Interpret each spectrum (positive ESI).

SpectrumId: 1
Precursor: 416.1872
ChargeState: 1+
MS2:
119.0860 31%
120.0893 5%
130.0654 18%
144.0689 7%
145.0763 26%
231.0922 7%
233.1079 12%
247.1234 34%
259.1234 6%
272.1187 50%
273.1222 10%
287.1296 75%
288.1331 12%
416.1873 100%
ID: Fragments with one fitting formula: 145.0763 C9H9N2+, 130.0654 C9H8N+, 119.0860 C9H11+. It comes off at 9.6 min.

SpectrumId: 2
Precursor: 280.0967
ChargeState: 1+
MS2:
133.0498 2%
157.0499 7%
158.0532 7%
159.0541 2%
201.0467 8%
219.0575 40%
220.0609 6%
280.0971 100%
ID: Tentative composition C18H16OP+. What was isolated is the M+1 isotope of that ion. It comes off at 9.5 min.

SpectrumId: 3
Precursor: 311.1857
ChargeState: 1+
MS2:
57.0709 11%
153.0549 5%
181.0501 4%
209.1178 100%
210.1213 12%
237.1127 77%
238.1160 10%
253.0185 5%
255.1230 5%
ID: Likely formula C17H26O5 ([M+H]+, ion C17H27O5+). It comes off at 9.5 min.
Peaks:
57.0709: C4H9+
153.0549: C8H9O3+ (loss of C9H18O2)
181.0501: C9H9O4+ (loss of C8H18O)
209.1178: C12H17O3+ (loss of C5H10O2)
237.1127: C13H17O4+ (loss of C4H10O)
255.1230: C13H19O5+ (loss of C4H8)

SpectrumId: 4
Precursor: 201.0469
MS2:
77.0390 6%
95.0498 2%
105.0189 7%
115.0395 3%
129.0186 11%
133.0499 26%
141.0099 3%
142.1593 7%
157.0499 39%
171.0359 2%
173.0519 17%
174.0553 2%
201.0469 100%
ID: Tentative composition C12H10OP+. A better scan would help confirm this. It comes off at 9.0 min.

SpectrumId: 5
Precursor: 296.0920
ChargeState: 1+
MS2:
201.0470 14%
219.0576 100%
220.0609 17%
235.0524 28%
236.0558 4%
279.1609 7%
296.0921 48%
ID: [M+H]+ of C18H15O2P; best candidate, uncertain: O=P(Oc1ccccc1)(c1ccccc1)c1ccccc1. What was isolated is the M+1 isotope of that ion. It comes off at 9.6 min.

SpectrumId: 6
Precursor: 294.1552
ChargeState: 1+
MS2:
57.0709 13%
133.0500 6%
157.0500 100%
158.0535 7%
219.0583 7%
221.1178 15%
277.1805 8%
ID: [M+NH4]+ of C12H20O7, probably Triethyl citrate, CCOC(=O)CC(O)(CC(=O)OCC)C(=O)OCC. Class: Carboxylic acids and derivatives. It comes off at 9.3 min.
Chance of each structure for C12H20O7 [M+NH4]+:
0.71 Triethyl citrate, CCOC(=O)CC(O)(CC(=O)OCC)C(=O)OCC
0.29 other
Peaks:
57.0709: C4H9+

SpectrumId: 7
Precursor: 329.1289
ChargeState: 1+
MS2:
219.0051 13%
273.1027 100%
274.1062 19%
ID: Tentative formulas, best first: C21H17N2O2+ (score 0.10, explains 46%). It comes off at 9.4 min.

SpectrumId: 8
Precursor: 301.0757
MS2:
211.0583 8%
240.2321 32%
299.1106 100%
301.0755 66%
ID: Tentative composition C18H15NaOP+. This ion alone may not settle the call. Much of the strong signal is not assigned to this ion. It comes off at 9.2 min.

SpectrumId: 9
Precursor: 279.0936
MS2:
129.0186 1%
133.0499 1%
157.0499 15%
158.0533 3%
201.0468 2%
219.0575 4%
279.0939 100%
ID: Tentative composition C18H16OP+. It comes off at 9.3 min.

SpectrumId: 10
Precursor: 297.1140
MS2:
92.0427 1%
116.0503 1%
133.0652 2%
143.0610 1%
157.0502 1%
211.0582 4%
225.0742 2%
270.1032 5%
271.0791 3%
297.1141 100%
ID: Losses from the precursor: HCN to 270.1032. Fragments with one fitting formula: 143.0610 C9H7N2+, 116.0503 C8H6N+. It comes off at 8.9 min.

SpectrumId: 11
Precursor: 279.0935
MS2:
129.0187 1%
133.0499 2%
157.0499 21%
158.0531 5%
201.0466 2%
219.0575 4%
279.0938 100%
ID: Tentative composition C18H16OP+. It comes off at 9.7 min.

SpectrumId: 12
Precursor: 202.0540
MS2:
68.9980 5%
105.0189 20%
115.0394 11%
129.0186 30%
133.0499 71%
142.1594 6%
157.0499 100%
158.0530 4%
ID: Fragments with one fitting formula: 115.0394 C5H7O3+. It comes off at 9.0 min.

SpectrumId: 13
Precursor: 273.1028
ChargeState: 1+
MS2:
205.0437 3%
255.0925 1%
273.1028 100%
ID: The ion is C18H13N2O+. A better scan would help confirm this. It comes off at 9.1 min.

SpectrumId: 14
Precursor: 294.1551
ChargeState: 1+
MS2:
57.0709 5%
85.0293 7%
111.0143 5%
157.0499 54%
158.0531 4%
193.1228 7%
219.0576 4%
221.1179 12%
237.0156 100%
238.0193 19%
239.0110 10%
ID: The ion is C12H24NO7+. A better scan would help confirm this. Much of the strong signal is not assigned to this ion. It comes off at 9.7 min.

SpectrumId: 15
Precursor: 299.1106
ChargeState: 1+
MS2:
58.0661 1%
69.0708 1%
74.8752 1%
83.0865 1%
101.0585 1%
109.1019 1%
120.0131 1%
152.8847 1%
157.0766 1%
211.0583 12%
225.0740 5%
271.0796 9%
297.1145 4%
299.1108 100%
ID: [M+Na]+ of C12H20O7, probably Triethyl citrate, CCOC(=O)CC(O)(CC(=O)OCC)C(=O)OCC. Class: Carboxylic acids and derivatives. It comes off at 9.3 min.
Chance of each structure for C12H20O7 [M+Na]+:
0.88 Triethyl citrate, CCOC(=O)CC(O)(CC(=O)OCC)C(=O)OCC
0.12 other
Peaks:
69.0708: C5H9+
83.0865: C6H11+
109.1019: C8H13+ (loss of C4H7NaO7)
211.0583: C8H12NaO5+ (loss of C4H8O2)
225.0740: C9H14NaO5+ (loss of C3H6O2)
271.0796: C10H16NaO7+ (loss of C2H4)
299.1108: C12H20NaO7+ precursor

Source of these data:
Organism: Homo sapiens
Acquired on: Q Exactive
Study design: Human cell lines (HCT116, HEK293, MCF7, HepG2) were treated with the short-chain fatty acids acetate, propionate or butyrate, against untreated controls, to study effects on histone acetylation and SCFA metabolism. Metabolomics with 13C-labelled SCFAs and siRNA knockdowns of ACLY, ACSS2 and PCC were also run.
Material: cultured cells
Treatment: Acetate
Time: 4 h
Title: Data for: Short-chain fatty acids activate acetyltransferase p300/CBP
